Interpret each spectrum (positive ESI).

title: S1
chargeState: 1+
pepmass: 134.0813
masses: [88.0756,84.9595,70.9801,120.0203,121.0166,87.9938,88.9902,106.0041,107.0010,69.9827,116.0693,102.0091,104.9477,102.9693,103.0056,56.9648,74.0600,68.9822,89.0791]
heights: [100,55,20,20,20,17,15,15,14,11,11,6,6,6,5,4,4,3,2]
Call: Likely formula C5H11NO3 ([M+H]+, ion C5H12NO3+). Much of the strong signal is not assigned to this ion. Observed at 943 s.

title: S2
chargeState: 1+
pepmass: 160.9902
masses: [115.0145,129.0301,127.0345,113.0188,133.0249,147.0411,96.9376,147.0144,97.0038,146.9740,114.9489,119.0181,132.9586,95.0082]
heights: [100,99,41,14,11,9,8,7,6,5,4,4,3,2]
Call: Probably not a sample metabolite as such: magnesium adduct ion, MgC7H5OS+. (p = 0.63). Observed at 941 s.

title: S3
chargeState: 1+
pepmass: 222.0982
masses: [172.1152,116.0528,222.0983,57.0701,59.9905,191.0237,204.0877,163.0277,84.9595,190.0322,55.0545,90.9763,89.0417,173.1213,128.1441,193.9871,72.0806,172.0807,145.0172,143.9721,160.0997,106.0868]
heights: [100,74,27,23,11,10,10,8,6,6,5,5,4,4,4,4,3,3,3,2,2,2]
ann: ["C9H18NS+","C5H10NS+","precursor","C4H9+","CH2NS+",null,"C9H18NS2+",null,null,null,"C4H7+",null,"C4H9S+",null,"C8H18N+",null,null,null,null,null,null,null]
Call: Tentatively hydroxy N,N-dibutylcarbamodithioate, CCCCN(CCCC)C(=S)SO (C9H19NOS2, [M+H]+). (p = 0.58). Observed at 941 s.
Ranked candidates for C9H19NOS2 [M+H]+: 0.58 hydroxy N,N-dibutylcarbamodithioate, CCCCN(CCCC)C(=S)SO | 0.42 none of these

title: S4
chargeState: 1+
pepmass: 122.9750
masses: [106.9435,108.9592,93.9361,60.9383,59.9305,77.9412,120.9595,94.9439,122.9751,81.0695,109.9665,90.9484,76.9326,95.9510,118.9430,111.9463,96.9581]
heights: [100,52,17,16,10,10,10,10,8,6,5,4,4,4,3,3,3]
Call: Reads as inorganic or metal-containing ion. (p = 0.80). Observed at 942 s.

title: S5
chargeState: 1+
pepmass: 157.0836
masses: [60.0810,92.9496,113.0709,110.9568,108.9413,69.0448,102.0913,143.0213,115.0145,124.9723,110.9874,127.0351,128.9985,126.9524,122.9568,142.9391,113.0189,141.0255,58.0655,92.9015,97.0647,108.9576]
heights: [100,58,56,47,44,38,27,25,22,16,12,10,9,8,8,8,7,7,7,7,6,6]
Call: No confident match or formula. Observed at 940 s.

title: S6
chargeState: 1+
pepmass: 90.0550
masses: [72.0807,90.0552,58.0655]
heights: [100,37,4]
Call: Tentative composition C3H8NO2+. Observed at 937 s.

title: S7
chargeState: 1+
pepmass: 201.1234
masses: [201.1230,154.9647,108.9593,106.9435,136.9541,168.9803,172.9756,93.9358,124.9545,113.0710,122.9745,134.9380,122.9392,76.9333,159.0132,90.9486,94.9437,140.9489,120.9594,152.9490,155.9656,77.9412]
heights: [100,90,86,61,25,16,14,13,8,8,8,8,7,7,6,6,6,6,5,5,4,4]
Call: Reads as inorganic or metal-containing ion. (p = 0.80). Observed at 941 s.

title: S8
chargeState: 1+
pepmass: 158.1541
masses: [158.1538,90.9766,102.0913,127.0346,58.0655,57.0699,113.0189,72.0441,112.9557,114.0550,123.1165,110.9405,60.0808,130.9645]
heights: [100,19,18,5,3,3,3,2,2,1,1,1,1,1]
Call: Tentative composition C9H20NO+. Observed at 938 s.

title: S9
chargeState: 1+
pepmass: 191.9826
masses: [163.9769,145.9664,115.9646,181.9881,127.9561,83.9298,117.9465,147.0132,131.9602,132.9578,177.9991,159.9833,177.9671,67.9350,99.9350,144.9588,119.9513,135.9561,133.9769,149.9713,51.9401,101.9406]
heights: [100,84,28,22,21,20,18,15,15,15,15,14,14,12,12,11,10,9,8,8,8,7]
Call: Reads as inorganic or metal-containing ion. (p = 0.80). Observed at 941 s.

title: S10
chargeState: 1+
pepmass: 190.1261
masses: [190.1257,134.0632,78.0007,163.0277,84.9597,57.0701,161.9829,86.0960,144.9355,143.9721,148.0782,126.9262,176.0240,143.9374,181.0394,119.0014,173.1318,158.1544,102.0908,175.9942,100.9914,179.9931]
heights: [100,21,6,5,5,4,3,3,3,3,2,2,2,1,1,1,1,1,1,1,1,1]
ann: ["precursor","C5H12NOS+","CH4NOS+",null,null,"C4H9+",null,"C5H12N+",null,null,"C6H14NOS+",null,null,null,null,null,null,null,null,null,null,null]
Call: Tentative composition C9H20NOS+. (p = 0.82). Observed at 943 s.

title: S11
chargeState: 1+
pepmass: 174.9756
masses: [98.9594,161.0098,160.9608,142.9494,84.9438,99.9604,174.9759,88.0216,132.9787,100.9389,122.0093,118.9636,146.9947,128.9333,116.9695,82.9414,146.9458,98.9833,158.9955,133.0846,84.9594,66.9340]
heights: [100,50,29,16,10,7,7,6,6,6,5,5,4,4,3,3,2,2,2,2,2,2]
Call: Reads as inorganic or metal-containing ion. (p = 0.80). Observed at 940 s.

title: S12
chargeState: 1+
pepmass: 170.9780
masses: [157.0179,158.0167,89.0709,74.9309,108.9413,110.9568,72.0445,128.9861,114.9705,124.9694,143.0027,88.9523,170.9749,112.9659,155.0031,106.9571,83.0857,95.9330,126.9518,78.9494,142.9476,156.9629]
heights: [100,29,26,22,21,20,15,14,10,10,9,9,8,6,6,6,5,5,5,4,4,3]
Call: Precursor loses C2H4O2 to 110.9568. Observed at 941 s.

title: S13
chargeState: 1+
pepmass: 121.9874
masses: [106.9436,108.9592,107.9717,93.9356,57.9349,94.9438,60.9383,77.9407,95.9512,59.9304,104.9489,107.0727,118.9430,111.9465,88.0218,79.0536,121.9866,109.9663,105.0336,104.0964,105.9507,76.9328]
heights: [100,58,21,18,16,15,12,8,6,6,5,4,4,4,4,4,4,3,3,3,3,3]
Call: Reads as inorganic or metal-containing ion. (p = 0.80). Observed at 942 s.

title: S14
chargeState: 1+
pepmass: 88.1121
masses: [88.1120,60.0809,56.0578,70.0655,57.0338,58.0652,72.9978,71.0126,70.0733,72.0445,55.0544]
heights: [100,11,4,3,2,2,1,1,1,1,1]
ann: ["precursor","C3H10N+",null,null,null,"C3H8N+",null,null,null,null,null]
Call: Likely formula C5H13N ([M+H]+, ion C5H14N+). (p = 0.89). Observed at 940 s.
Ranked candidates for C5H13N [M+H]+: 0.19 N-ethylpropan-1-amine, CCCNCC | 0.10 N,N-Diethylmethylamine, CCN(C)CC | 0.04 N-ethylpropan-2-amine, CCNC(C)C | 0.04 Isoamylamine, CC(C)CCN | 0.04 Pentylamine, CCCCCN | 0.59 none of these

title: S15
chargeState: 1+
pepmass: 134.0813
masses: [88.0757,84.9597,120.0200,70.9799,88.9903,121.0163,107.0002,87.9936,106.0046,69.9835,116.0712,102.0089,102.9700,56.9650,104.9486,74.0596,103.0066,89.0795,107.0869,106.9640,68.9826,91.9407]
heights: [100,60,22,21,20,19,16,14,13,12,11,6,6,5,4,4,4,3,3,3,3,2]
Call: Likely formula C5H11NO3 ([M+H]+, ion C5H12NO3+). Much of the strong signal is not assigned to this ion. Observed at 939 s.

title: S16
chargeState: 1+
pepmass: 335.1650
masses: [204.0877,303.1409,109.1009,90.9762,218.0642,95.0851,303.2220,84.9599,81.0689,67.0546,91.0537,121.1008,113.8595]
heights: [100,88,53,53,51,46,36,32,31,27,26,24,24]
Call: No confident match or formula. Observed at 938 s.

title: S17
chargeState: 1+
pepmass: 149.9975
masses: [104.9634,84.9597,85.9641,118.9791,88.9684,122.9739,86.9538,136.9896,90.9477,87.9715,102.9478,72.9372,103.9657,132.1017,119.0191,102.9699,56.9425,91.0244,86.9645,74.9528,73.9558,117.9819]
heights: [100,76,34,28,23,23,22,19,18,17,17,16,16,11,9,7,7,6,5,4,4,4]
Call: Reads as inorganic or metal-containing ion. (p = 0.80). Observed at 940 s.

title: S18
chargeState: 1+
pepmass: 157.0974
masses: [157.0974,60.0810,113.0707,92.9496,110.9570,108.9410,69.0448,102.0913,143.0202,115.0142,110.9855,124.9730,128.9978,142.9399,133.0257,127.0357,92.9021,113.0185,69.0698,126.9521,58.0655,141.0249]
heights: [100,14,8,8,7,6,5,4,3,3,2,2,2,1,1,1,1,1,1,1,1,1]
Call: Tentative composition C7H13N2O2+. Observed at 938 s.

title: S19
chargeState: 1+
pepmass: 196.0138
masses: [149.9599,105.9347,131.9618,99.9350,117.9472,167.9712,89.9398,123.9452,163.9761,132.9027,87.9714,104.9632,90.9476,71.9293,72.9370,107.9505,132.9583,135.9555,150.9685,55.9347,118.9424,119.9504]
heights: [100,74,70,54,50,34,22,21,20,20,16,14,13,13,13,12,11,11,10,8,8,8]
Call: Reads as inorganic or metal-containing ion. (p = 0.80). Observed at 940 s.

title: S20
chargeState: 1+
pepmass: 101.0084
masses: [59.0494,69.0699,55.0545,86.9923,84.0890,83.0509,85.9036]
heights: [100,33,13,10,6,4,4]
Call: Unknown. Observed at 941 s.

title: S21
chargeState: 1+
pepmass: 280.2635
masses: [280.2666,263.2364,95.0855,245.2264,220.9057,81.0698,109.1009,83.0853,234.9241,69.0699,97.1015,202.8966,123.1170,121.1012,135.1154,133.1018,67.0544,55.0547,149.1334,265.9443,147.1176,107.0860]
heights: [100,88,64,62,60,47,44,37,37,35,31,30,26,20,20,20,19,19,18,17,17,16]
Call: Candidate ion formulas, none certain: C18H34NO+, score 0.73. The first would be C18H33NO as [M+H]+. If C18H34NO+: assigned ions: 263.2364 C18H31O+, 245.2264 C18H29+, 147.1176 C11H15+, 133.1018 C10H13+, 123.1170 C9H15+, 121.1012 C9H13+, 109.1009 C8H13+, 107.0860 C8H11+, 97.1015 C7H13+, 95.0855 C7H11+, 83.0853 C6H11+, 81.0698 C6H9+, 69.0699 C5H9+, 67.0544 C5H7+, 55.0547 C4H7+. Precursor loses NH3 to 263.2364, H2O + NH3 to 245.2264. Observed at 944 s.

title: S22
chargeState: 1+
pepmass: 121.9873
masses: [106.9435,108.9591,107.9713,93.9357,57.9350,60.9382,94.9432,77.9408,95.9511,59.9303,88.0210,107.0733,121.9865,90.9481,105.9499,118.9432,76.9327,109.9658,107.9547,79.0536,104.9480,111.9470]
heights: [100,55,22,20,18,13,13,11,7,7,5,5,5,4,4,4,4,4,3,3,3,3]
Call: Reads as inorganic or metal-containing ion. (p = 0.80). Observed at 937 s.

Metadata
Species: Mus musculus
Acquired on: Q Exactive HF
Study design: Metabolomic profiling of mouse pancreatic islets exposed to inorganic arsenic and its metabolites to find metabolic pathways linked to impaired insulin secretion and diabetes.
Material: pancreatic islets
Project: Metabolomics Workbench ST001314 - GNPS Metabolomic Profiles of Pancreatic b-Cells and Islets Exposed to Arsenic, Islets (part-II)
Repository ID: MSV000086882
